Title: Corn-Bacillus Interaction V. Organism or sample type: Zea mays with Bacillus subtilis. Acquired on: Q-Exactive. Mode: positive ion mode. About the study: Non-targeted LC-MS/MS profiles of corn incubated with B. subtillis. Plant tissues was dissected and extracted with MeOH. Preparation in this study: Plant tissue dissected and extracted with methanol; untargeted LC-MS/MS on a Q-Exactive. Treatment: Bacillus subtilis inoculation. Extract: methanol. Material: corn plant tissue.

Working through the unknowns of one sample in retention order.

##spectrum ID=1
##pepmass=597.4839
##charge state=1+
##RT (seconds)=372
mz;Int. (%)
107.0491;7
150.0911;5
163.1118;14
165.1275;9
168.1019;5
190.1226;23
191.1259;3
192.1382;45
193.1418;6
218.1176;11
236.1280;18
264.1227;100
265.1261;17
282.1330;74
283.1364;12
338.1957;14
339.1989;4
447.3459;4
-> Best ion formula, uncertain: C39H65O4+. A better scan would help confirm this. Some main peaks are unassigned, so the spectrum may be mixed.

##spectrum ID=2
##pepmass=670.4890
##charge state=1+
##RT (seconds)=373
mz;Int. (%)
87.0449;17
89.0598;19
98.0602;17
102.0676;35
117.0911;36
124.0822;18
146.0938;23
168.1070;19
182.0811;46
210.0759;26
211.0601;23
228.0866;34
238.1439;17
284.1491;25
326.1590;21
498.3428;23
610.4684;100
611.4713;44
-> Mass differences fit C2H4O2 to 610.4684. Ranked ion formulas (unconfirmed): C37H68NO9+ (88% of fragment height). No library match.

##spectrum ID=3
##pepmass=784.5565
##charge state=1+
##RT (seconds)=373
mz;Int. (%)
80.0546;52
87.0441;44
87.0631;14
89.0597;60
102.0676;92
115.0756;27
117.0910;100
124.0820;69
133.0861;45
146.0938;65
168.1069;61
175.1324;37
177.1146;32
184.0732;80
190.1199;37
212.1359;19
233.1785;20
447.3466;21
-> No formula scored well. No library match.

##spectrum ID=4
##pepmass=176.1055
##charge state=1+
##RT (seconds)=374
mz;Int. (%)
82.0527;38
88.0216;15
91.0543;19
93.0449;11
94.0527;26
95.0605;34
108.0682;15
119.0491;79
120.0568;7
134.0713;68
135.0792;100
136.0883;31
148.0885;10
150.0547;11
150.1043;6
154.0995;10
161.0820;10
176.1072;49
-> Best ion formula, uncertain: C9H15NNaO+. Another ion of the same compound would help confirm this.

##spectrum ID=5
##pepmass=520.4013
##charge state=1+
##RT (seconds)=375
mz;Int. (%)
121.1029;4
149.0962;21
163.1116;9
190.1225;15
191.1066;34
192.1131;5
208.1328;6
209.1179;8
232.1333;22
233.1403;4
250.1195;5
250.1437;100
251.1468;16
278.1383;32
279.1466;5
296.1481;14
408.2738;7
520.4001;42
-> Ranked ion formulas (unconfirmed): C31H54NO5+ (91% of fragment height). If C31H54NO5+: fragments: 408.2738 C23H38NO5+, 296.1481 C15H22NO5+, 278.1383 C15H20NO4+, 250.1437 C14H20NO3+, 233.1403 C11H21O5+, 232.1333 C14H18NO2+, 209.1179 C12H17O3+, 208.1328 C12H18NO2+, 191.1066 C12H15O2+, 190.1225 C12H16NO+, 163.1116 C11H15O+, 149.0962 C10H13O+. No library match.

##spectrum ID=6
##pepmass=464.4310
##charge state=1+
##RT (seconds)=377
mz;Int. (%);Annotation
83.0862;3;
85.1013;19;C6H13+
89.0597;100;
90.0635;2;
97.1023;3;
107.0713;7;C4H11O3+
129.9893;8;
133.0859;48;
151.0985;7;
177.1150;9;
195.1225;36;C8H19O5+
196.1277;3;
447.3515;5;
447.4031;29;C26H55O5+
448.4068;11;
-> [M+NH4]+ of C26H54O5; a weak lead is 2-[2-[2-(2-octadecoxyethoxy)ethoxy]ethoxy]ethanol, CCCCCCCCCCCCCCCCCCOCCOCCOCCOCCO or something close to it. Likely class: Organooxygen compounds. (p = 0.69).
Structure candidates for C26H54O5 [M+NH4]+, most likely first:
  2-[2-[2-(2-octadecoxyethoxy)ethoxy]ethoxy]ethanol, CCCCCCCCCCCCCCCCCCOCCOCCOCCOCCO 0.69
  none of these 0.31

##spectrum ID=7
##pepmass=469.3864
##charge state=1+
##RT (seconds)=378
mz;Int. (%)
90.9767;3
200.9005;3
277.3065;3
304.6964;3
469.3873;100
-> Ion formula C26H54NaO5+; adduct and structure open. Another ion of the same compound would help confirm this.

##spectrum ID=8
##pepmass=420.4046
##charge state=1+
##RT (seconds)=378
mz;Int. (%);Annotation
85.1013;14;C6H13+
89.0598;100;
90.0635;3;
97.1019;3;
107.0715;7;C4H11O3+
133.0859;26;
151.0966;61;C6H15O4+
152.1010;4;
195.1237;3;
403.3794;11;C24H51O4+
404.3857;2;
-> [M+NH4]+ of C24H50O4; a weak lead is 2-[2-(2-octadecoxyethoxy)ethoxy]ethanol, CCCCCCCCCCCCCCCCCCOCCOCCOCCO or something close to it. Likely class: Organooxygen compounds. (p = 0.66).
Structure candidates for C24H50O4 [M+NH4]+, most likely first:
  2-[2-(2-octadecoxyethoxy)ethoxy]ethanol, CCCCCCCCCCCCCCCCCCOCCOCCOCCO 0.66
  CC(C)CCCCCCCCCCCCCCCOCCOCCOCCO (in silico) 0.03
  none of these 0.31

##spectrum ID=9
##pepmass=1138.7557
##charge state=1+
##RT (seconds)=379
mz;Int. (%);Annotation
83.0493;14;C5H7O+
107.0492;26;C7H7O+
149.0596;15;C9H9O2+
163.1119;52;C11H15O+
205.1225;13;C13H17O2+
219.1745;100;C15H23O+
220.1782;13;
415.1761;12;C23H27O7+
563.2273;74;
564.2323;24;
619.2895;36;
620.2935;13;
675.3520;26;C40H51O9+
676.3573;13;
729.2927;18;C41H45O12+
730.2960;8;
731.4137;27;C44H59O9+
732.4222;12;C47H58NO6+
-> Best ion formula, uncertain: C69H104NO12+. (p = 0.55).
Structure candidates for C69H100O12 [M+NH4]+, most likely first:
  CC(C)(C)c1cc(CCC(=O)OC(OC(=O)CCc2cc(C(C)(C)C)c(O)c(C(C)(C)C)c2)(OC(=O)CCc2cc(C(C)(C)C)c(O)c(C(C)(C)C)c2)OC(=O)CCc2cc(C(C)(C)C)c(O)c(C(C)(C)C)c2)cc(C(C)(C)C)c1O 0.11
  CC(C)(C)c1cc(CCC(=O)OCC(COC(=O)CCc2cc(C(C)(C)C)c(O)c(C(C)(C)C)c2)(COC(=O)CCc2cc(C(C)(C)C)c(O)c(C(C)(C)C)c2)COC(=O)CCc2cc(C(C)(C)C)c(O)c(C(C)(C)C)c2)ccc1O 0.09
  none of these 0.80

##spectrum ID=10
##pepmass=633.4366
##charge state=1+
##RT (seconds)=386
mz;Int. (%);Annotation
80.0552;2;
87.0448;2;C4H7O2+
89.0606;3;
90.9776;1;
102.0686;5;
115.0758;2;C6H11O2+
117.0915;2;C6H13O2+
124.0825;2;
129.9895;6;
146.0943;2;
157.1253;1;
162.9992;2;C6H4NaO4+
336.7825;2;
409.1912;7;
521.3079;20;C27H46NaO8+
522.3148;10;
523.3281;3;
633.4337;100;C35H62NaO8+ (precursor)
-> Best ion formula, uncertain: C35H62NaO8+. A better scan would help confirm this. (p = 0.66)

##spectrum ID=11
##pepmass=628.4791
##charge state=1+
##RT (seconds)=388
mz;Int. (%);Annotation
123.0804;10;C8H11O+
141.0546;10;C7H9O3+
149.0598;22;C9H9O2+
151.0754;38;C9H11O2+
167.0725;9;
169.0496;46;C8H9O4+
169.0859;18;C9H13O3+
179.0339;29;C9H7O4+
179.0703;11;C10H11O3+
195.0651;48;C10H11O4+
197.0807;32;C10H13O4+
221.0446;79;C11H9O5+
222.0478;13;
223.0604;36;C11H11O5+
239.0550;39;C11H11O6+
241.0706;100;C11H13O6+
295.1169;13;C15H19O6+
297.1327;35;C15H21O6+
-> Likely formula C35H62O8 ([M+NH4]+, ion C35H66NO8+). (p = 0.71)

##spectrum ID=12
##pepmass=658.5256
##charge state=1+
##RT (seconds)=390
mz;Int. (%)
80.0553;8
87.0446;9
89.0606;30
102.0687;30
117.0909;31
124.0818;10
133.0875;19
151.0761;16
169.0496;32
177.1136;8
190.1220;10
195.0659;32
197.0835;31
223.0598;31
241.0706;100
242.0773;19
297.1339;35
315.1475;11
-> No formula scored well. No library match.

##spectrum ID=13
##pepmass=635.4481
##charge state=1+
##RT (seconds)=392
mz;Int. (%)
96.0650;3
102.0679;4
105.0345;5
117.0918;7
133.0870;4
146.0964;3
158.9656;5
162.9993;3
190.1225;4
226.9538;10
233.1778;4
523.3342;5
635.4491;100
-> Best ion formula, uncertain: C35H64NaO8+. A better scan would help confirm this.

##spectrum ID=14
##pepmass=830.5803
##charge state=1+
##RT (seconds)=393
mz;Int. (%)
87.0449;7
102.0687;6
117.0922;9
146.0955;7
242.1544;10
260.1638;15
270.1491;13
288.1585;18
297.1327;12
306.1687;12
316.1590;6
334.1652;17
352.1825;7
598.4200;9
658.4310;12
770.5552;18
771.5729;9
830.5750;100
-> Mass differences fit C2H4O2 to 770.5552. No formula scored well. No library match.

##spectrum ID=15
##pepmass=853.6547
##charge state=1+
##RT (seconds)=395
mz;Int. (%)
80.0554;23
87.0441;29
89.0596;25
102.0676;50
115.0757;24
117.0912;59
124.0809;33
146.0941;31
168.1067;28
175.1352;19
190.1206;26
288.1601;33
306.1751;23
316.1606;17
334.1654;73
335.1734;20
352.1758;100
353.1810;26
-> No formula scored well. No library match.

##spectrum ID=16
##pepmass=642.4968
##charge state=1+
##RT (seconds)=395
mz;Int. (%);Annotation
89.0608;13;
102.0687;9;
117.0919;8;C6H13O2+
133.0874;9;
139.0767;8;C8H11O2+
146.0957;11;
149.0618;29;
165.0572;15;
190.1231;10;C12H16NO+
193.0500;33;C10H9O4+
211.0600;60;C10H11O5+
213.0762;40;C10H13O5+
229.0708;100;C10H13O6+
230.0780;12;
235.0621;7;C12H11O5+
253.0750;16;
341.1990;8;
447.3531;9;
-> Best ion formula, uncertain: C36H68NO8+. A better scan would help confirm this. (p = 0.64)

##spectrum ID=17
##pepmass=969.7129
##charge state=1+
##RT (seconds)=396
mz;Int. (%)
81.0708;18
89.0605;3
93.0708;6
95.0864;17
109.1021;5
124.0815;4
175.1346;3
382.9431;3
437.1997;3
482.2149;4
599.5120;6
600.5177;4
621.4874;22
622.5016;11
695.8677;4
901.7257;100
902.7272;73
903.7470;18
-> No formula scored well. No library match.

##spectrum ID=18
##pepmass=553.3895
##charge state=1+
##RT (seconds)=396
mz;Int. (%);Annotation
263.1980;4;C15H28NaO2+
313.1802;100;C15H30NaO3S+
314.1833;19;
315.1778;4;
553.3895;46;C30H58NaO5S+ (precursor)
-> Likely formula C30H58O5S ([M+Na]+, ion C30H58NaO5S+). (p = 0.71).
Structure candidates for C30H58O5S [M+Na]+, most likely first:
  Didodecyl 3,3'-sulphinylbispropionate, CCCCCCCCCCCCOC(=O)CC[S+]([O-])CCC(=O)OCCCCCCCCCCCC 0.37
  none of these 0.63

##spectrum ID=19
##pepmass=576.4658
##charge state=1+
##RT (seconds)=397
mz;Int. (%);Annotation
77.0058;4;C2H5OS+
83.0856;5;C6H11+
85.1013;14;C6H13+
97.1012;11;C7H13+
105.0005;100;C3H5O2S+
106.0046;2;
106.9964;3;
111.1169;9;C8H15+
123.0111;9;C3H7O3S+
273.1876;5;C15H29O2S+
291.1986;5;C15H31O3S+
345.2099;12;
346.2134;3;
447.3464;4;
531.4075;9;C30H59O5S+
532.4116;4;
-> Likely formula C32H62O5S ([M+NH4]+, ion C32H66NO5S+). Likely class: Carboxylic acids and derivatives. (p = 0.81).
Structure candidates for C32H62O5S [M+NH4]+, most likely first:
  CCCCCCCCCCCCCCOC(=O)CCS(=O)CCC(=O)OCCCCCCCCCCCC (in silico) 0.19
  none of these 0.81

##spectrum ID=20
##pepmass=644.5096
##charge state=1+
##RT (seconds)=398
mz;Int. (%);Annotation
121.0648;4;
123.0804;4;C8H11O+
139.0754;10;C8H11O2+
149.0596;5;C9H9O2+
167.0703;10;C9H11O3+
169.0860;3;
177.0547;4;
185.0809;9;C9H13O4+
195.0653;10;C10H11O4+
213.0758;100;C10H13O5+
214.0792;12;
231.0864;6;C10H15O6+
343.2120;3;
391.2817;3;
447.3470;2;
-> Likely formula C36H66O8 ([M+NH4]+, ion C36H70NO8+). (p = 0.78)

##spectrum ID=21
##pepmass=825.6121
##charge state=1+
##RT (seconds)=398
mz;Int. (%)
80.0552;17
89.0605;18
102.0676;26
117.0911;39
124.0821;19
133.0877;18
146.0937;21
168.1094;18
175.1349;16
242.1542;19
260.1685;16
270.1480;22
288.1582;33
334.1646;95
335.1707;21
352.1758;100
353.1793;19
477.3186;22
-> No formula scored well. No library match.

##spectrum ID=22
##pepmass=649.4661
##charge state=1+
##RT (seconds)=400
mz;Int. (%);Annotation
102.0677;3;
149.0599;5;C9H9O2+
167.0730;4;
177.0573;3;
190.1248;3;
195.0681;6;
213.0758;31;C10H13O5+
214.0825;4;
264.2682;11;
305.1713;3;C16H26NaO4+
365.1939;4;C18H30NaO6+
477.3190;8;C26H46NaO6+
478.3304;3;
537.3391;10;C28H50NaO8+
538.3398;4;
589.4442;12;C34H62NaO6+
590.4501;5;
649.4648;100;C36H66NaO8+ (precursor)
-> Likely formula C36H66O8 ([M+Na]+, ion C36H66NaO8+). Likely class: Carboxylic acids and derivatives. A better scan would help confirm this. (p = 0.86)

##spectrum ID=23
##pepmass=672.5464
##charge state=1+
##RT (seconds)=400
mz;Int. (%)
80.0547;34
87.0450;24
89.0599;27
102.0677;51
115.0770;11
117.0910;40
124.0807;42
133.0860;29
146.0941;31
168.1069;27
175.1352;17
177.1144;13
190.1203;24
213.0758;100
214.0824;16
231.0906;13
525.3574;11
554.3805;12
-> No formula scored well. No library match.

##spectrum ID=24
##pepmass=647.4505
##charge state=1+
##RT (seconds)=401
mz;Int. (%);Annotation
190.1218;8;
193.0497;7;C10H9O4+
211.0600;21;C10H11O5+
213.0790;5;
286.1429;15;
304.1542;8;
322.1701;5;
363.1768;7;C18H28NaO6+
423.2063;6;
462.2932;5;
474.3041;5;
475.3030;13;C26H44NaO6+
490.3618;5;
518.3550;5;
535.3254;13;C28H48NaO8+
587.4284;12;C34H60NaO6+
588.4415;5;
647.4496;100;C36H64NaO8+ (precursor)
-> Likely formula C36H64O8 ([M+Na]+, ion C36H64NaO8+). A better scan would help confirm this. (p = 0.80)

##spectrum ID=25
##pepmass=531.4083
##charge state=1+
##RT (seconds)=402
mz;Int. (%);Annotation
77.0058;5;C2H5OS+
83.0857;3;
85.1013;12;C6H13+
90.9767;12;
97.1013;8;C7H13+
105.0006;100;C3H5O2S+
106.0045;3;
106.9964;4;
111.1170;7;C8H15+
123.0111;7;C3H7O3S+
158.9642;9;
226.9517;10;
345.2098;7;C18H33O4S+
447.3453;5;
-> [M+H]+ of C30H58O5S; probably CCCCCCCCCCCCOC(=O)CCSCCC(=O)OCCCCCCC(O)CCCCC or a near isomer. Likely class: Carboxylic acids and derivatives. (p = 0.89).
Structure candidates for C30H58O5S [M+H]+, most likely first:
  Didodecyl 3,3'-sulphinylbispropionate, CCCCCCCCCCCCOC(=O)CC[S+]([O-])CCC(=O)OCCCCCCCCCCCC 0.20
  CCCCCCCCCCCCOC(=O)CCSCC(O)C(=O)OCCCCCCCCCCCC 0.07
  CCCCCCCCCCCCOC(=O)CCSCCC(=O)OCCCCCCCCCCCCO (in silico) 0.06
  CCCCCCCCCCCCOC(=O)CCSCCC(=O)OCCCCCCC(O)CCCCC 0.05
  none of these 0.62
